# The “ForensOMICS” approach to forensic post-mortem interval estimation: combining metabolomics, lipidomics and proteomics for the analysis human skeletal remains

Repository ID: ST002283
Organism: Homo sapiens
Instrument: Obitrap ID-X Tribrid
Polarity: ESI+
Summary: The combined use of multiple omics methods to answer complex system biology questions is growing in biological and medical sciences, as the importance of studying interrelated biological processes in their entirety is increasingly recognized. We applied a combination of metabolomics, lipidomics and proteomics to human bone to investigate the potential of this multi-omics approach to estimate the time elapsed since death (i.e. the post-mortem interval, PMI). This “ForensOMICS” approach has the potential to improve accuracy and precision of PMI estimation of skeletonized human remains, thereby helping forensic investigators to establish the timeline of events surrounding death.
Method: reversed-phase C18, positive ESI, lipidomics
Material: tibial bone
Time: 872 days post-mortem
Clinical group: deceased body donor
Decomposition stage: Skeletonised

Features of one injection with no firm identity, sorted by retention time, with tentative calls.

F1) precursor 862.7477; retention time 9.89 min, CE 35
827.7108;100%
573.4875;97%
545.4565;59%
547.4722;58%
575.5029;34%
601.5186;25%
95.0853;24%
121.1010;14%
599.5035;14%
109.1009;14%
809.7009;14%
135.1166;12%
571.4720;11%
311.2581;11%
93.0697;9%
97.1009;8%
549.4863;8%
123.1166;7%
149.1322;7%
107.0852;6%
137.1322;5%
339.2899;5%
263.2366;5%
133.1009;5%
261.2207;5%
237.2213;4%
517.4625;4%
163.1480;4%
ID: Best ion formula, uncertain: C53H100NO7+.
Annotated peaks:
  93.0697: C7H9+
  95.0853: C7H11+
  97.1009: C7H13+
  107.0852: C8H11+
  109.1009: C8H13+
  123.1166: C9H15+
  137.1322: C10H17+
  149.1322: C11H17+
  237.2213: C16H29O+
  261.2207: C18H29O+
  263.2366: C18H31O+
  311.2581: C19H35O3+
  339.2899: C21H39O3+
  517.4625: C34H61O3+
  545.4565: C35H61O4+
  547.4722: C35H63O4+
  549.4863: C35H65O4+
  573.4875: C37H65O4+
  575.5029: C37H67O4+
  601.5186: C39H69O4+
  809.7009: C53H93O5+
  827.7108: C53H95O6+

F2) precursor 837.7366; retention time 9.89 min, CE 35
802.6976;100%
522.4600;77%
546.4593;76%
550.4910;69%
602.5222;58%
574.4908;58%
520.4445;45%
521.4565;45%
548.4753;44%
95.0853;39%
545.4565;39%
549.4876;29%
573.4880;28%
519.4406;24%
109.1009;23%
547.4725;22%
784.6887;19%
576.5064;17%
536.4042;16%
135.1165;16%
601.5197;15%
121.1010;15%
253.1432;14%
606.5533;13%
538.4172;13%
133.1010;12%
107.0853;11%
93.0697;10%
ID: Best ion formula, uncertain: C51H98NO7+. The selected precursor is its M+1 isotope peak.

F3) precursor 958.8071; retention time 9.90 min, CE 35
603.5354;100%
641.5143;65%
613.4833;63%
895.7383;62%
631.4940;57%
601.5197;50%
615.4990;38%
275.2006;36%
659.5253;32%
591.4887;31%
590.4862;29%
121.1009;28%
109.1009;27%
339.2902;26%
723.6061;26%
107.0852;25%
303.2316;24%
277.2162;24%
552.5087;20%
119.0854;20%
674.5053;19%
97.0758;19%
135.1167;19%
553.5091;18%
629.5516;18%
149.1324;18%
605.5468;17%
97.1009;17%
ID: Best ion formula, uncertain: C59H108NO8+.
Annotated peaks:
  97.1009: C7H13+
  107.0852: C8H11+
  109.1009: C8H13+
  119.0854: C9H11+
  149.1324: C11H17+
  275.2006: C18H27O2+
  277.2162: C18H29O2+
  303.2316: C20H31O2+
  339.2902: C21H39O3+
  601.5197: C39H69O4+
  603.5354: C39H71O4+
  605.5468: C39H73O4+
  613.4833: C39H65O5+
  615.4990: C39H67O5+
  629.5516: C41H73O4+
  631.4940: C39H67O6+
  641.5143: C41H69O5+
  659.5253: C41H71O6+
  895.7383: C57H99O7+

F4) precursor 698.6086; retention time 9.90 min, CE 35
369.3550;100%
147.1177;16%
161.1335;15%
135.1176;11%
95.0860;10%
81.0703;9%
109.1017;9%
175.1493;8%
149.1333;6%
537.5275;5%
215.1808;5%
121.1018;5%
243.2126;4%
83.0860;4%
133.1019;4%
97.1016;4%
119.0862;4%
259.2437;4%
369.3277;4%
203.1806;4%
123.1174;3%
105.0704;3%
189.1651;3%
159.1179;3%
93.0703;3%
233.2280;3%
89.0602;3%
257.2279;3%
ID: Best ion formula, uncertain: C45H80NO4+. The call may need more than this one scan.

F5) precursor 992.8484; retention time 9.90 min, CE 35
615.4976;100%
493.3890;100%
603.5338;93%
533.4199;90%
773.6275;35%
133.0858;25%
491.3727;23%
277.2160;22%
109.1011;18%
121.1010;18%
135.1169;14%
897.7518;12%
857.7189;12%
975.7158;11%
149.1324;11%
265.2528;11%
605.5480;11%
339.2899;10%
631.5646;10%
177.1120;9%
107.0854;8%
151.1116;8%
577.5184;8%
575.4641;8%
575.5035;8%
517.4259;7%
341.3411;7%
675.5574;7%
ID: By mass alone: 151.1116 C10H15O+, 149.1324 C11H17+, 109.1011 C8H13+, 107.0854 C8H11+. The spectrum may be mixed.

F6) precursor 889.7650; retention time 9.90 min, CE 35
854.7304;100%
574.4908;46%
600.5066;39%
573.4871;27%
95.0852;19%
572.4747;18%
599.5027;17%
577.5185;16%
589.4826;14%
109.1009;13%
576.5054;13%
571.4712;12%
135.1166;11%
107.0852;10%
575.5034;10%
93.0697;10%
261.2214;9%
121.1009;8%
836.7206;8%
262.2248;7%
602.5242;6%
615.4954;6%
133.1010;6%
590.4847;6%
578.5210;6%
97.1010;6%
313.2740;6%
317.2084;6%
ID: Best ion formula, uncertain: C55H102NO7+.

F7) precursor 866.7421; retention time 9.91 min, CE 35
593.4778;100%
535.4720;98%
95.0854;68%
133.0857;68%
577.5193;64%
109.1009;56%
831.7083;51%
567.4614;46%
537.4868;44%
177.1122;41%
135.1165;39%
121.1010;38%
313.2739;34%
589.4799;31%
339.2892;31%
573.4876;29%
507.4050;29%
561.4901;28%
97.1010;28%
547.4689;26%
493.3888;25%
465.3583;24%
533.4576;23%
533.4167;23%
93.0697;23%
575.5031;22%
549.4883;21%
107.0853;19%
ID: By mass alone: 109.1009 C8H13+, 107.0853 C8H11+, 97.1010 C7H13+, 95.0854 C7H11+, 93.0697 C7H9+. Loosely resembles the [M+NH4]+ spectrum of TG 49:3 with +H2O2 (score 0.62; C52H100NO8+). The spectrum may be mixed.

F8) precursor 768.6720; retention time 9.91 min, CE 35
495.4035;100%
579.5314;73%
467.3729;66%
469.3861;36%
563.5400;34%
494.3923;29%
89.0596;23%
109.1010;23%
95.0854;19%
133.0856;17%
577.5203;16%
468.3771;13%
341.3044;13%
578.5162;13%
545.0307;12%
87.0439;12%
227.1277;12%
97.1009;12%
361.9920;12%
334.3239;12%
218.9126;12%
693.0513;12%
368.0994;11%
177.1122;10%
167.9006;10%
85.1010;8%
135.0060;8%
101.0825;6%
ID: Best ion formula, uncertain: C46H90NO7+.
Annotated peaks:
  85.1010: C6H13+
  87.0439: C4H7O2+
  95.0854: C7H11+
  97.1009: C7H13+
  109.1010: C8H13+
  227.1277: C12H19O4+
  341.3044: C21H41O3+
  467.3729: C28H51O5+
  469.3861: C28H53O5+
  495.4035: C30H55O5+
  563.5400: C37H71O3+
  577.5203: C37H69O4+
  579.5314: C37H71O4+

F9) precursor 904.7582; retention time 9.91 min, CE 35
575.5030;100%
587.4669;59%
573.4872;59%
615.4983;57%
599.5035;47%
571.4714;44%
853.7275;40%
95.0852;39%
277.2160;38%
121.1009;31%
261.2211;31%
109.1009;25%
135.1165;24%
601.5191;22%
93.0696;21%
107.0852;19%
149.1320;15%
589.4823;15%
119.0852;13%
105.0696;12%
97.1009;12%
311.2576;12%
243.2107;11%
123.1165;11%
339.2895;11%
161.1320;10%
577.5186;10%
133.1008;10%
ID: Best ion formula, uncertain: C55H102NO8+.
Annotated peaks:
  93.0696: C7H9+
  95.0852: C7H11+
  97.1009: C7H13+
  105.0696: C8H9+
  107.0852: C8H11+
  109.1009: C8H13+
  119.0852: C9H11+
  123.1165: C9H15+
  149.1320: C11H17+
  161.1320: C12H17+
  243.2107: C18H27+
  261.2211: C18H29O+
  277.2160: C18H29O2+
  311.2576: C19H35O3+
  339.2895: C21H39O3+
  571.4714: C37H63O4+
  573.4872: C37H65O4+
  575.5030: C37H67O4+
  577.5186: C37H69O4+
  587.4669: C37H63O5+
  589.4823: C37H65O5+
  599.5035: C39H67O4+
  601.5191: C39H69O4+
  615.4983: C39H67O5+

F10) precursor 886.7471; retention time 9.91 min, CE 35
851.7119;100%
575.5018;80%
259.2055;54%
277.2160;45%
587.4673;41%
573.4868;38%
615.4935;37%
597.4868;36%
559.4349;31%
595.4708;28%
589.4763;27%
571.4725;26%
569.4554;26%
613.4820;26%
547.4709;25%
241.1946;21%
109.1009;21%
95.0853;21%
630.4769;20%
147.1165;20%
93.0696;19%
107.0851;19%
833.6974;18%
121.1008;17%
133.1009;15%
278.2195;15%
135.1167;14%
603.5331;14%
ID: Best ion formula, uncertain: C55H100NO7+.
Annotated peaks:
  93.0696: C7H9+
  95.0853: C7H11+
  107.0851: C8H11+
  109.1009: C8H13+
  147.1165: C11H15+
  241.1946: C18H25+
  259.2055: C18H27O+
  277.2160: C18H29O2+
  547.4709: C35H63O4+
  559.4349: C35H59O5+
  569.4554: C37H61O4+
  571.4725: C37H63O4+
  573.4868: C37H65O4+
  575.5018: C37H67O4+
  587.4673: C37H63O5+
  597.4868: C39H65O4+
  603.5331: C39H71O4+
  613.4820: C39H65O5+
  833.6974: C55H93O5+
  851.7119: C55H95O6+

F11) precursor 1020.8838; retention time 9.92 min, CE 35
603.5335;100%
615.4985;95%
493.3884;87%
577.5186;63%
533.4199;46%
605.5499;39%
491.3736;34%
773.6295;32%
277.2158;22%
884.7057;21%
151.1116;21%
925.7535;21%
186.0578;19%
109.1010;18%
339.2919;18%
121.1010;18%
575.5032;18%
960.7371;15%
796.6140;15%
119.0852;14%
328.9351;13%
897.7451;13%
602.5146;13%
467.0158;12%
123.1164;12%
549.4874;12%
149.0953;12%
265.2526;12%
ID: By mass alone: 151.1116 C10H15O+, 123.1164 C9H15+, 119.0852 C9H11+, 109.1010 C8H13+.

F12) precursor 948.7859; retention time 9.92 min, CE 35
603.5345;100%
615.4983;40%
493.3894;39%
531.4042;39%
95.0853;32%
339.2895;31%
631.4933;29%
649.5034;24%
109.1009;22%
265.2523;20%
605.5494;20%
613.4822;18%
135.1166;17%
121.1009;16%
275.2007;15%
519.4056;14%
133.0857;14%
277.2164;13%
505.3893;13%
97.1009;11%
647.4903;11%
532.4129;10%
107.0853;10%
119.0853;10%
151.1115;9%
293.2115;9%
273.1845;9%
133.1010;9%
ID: Best ion formula, uncertain: C57H106NO9+.
Annotated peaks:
  95.0853: C7H11+
  97.1009: C7H13+
  107.0853: C8H11+
  109.1009: C8H13+
  119.0853: C9H11+
  151.1115: C10H15O+
  265.2523: C18H33O+
  273.1845: C18H25O2+
  275.2007: C18H27O2+
  277.2164: C18H29O2+
  293.2115: C18H29O3+
  339.2895: C21H39O3+
  493.3894: C30H53O5+
  505.3893: C31H53O5+
  531.4042: C33H55O5+
  532.4129: C33H56O5+•
  603.5345: C39H71O4+
  605.5494: C39H73O4+
  615.4983: C39H67O5+
  631.4933: C39H67O6+
  649.5034: C39H69O7+

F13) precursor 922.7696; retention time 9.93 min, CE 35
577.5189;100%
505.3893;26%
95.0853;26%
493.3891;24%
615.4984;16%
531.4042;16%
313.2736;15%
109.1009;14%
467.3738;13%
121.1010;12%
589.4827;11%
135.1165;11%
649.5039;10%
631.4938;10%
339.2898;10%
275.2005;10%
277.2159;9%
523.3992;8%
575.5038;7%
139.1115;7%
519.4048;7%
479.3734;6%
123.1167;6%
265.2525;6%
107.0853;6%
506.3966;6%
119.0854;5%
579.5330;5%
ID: C55H104NO9+; most likely C55H100O9 as [M+NH4]+. No structure assigned. Likely class: Glycerolipids. (p = 0.80).
Annotated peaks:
  95.0853: C7H11+
  107.0853: C8H11+
  109.1009: C8H13+
  119.0854: C9H11+
  123.1167: C9H15+
  139.1115: C9H15O+
  265.2525: C18H33O+
  275.2005: C18H27O2+
  277.2159: C18H29O2+
  313.2736: C19H37O3+
  339.2898: C21H39O3+
  467.3738: C28H51O5+
  479.3734: C29H51O5+
  493.3891: C30H53O5+
  505.3893: C31H53O5+
  506.3966: C34H52NO2+
  519.4048: C32H55O5+
  523.3992: C31H55O6+
  575.5038: C37H67O4+
  577.5189: C37H69O4+
  579.5330: C37H71O4+
  589.4827: C37H65O5+
  649.5039: C39H69O7+

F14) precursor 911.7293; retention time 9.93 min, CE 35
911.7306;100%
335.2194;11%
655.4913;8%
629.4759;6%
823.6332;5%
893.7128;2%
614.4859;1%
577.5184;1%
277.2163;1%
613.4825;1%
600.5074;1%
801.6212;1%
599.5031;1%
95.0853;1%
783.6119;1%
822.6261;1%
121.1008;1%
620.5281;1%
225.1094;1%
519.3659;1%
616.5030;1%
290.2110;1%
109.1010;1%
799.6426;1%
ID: Best ion formula, uncertain: C55H100NaO8+.
Annotated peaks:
  95.0853: C7H11+
  109.1010: C8H13+
  225.1094: C10H18NaO4+
  277.2163: C18H29O2+
  335.2194: C18H32NaO4+
  577.5184: C37H69O4+
  599.5031: C39H67O4+
  613.4825: C39H65O5+
  614.4859: C37H67NaO5+•
  655.4913: C39H68NaO6+
  783.6119: C47H84NaO7+
  911.7306: C55H100NaO8+ precursor

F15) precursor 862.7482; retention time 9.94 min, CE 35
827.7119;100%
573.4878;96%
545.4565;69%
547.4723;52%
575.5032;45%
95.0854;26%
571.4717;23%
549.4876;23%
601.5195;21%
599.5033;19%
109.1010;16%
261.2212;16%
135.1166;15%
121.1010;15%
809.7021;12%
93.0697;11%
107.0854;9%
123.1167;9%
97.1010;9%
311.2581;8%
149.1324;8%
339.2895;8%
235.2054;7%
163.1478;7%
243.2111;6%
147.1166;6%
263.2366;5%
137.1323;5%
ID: Best ion formula, uncertain: C53H100NO7+.
Annotated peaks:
  93.0697: C7H9+
  95.0854: C7H11+
  97.1010: C7H13+
  107.0854: C8H11+
  109.1010: C8H13+
  123.1167: C9H15+
  137.1323: C10H17+
  147.1166: C11H15+
  149.1324: C11H17+
  163.1478: C12H19+
  235.2054: C16H27O+
  243.2111: C18H27+
  261.2212: C18H29O+
  263.2366: C18H31O+
  311.2581: C19H35O3+
  339.2895: C21H39O3+
  545.4565: C35H61O4+
  547.4723: C35H63O4+
  549.4876: C35H65O4+
  573.4878: C37H65O4+
  575.5032: C37H67O4+
  601.5195: C39H69O4+
  809.7021: C53H93O5+
  827.7119: C53H95O6+

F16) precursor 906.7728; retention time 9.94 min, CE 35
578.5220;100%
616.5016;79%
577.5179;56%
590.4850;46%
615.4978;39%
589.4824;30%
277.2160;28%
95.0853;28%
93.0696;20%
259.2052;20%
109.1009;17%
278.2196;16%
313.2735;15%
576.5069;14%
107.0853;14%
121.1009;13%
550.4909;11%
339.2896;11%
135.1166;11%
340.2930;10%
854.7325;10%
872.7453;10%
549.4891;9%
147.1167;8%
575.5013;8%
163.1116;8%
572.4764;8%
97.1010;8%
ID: Ion formula C55H104NO8+; adduct and structure open.

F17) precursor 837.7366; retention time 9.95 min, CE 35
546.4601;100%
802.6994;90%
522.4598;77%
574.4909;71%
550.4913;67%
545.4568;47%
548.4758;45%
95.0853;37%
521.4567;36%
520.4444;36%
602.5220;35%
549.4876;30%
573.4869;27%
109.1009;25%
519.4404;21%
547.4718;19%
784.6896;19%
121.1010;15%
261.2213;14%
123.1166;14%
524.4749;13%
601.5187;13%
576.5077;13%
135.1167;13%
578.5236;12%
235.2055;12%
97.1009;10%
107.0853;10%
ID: Best ion formula, uncertain: C51H98NO7+. The selected precursor is its M+1 isotope peak.

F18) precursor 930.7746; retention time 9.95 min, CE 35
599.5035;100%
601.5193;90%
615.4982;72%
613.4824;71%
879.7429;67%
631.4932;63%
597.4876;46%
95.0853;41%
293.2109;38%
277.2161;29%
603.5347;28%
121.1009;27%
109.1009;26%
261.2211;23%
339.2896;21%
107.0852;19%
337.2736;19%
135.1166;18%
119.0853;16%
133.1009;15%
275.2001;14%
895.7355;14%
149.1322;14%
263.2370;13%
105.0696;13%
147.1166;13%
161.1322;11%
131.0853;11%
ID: Best ion formula, uncertain: C57H104NO8+.
Annotated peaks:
  95.0853: C7H11+
  105.0696: C8H9+
  107.0852: C8H11+
  109.1009: C8H13+
  119.0853: C9H11+
  131.0853: C10H11+
  147.1166: C11H15+
  149.1322: C11H17+
  161.1322: C12H17+
  261.2211: C18H29O+
  263.2370: C18H31O+
  275.2001: C18H27O2+
  277.2161: C18H29O2+
  293.2109: C18H29O3+
  337.2736: C21H37O3+
  339.2896: C21H39O3+
  597.4876: C39H65O4+
  599.5035: C39H67O4+
  601.5193: C39H69O4+
  603.5347: C39H71O4+
  613.4824: C39H65O5+
  615.4982: C39H67O5+
  631.4932: C39H67O6+
  895.7355: C57H99O7+

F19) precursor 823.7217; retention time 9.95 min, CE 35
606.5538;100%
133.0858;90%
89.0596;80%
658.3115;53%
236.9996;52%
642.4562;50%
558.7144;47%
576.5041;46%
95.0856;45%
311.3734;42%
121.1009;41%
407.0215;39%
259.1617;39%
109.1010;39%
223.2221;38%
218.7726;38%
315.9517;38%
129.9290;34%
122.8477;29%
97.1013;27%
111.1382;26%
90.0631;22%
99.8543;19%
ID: Best ion formula, uncertain: C50H96NO7+. The selected precursor is its M+1 isotope peak. The spectrum may be mixed.
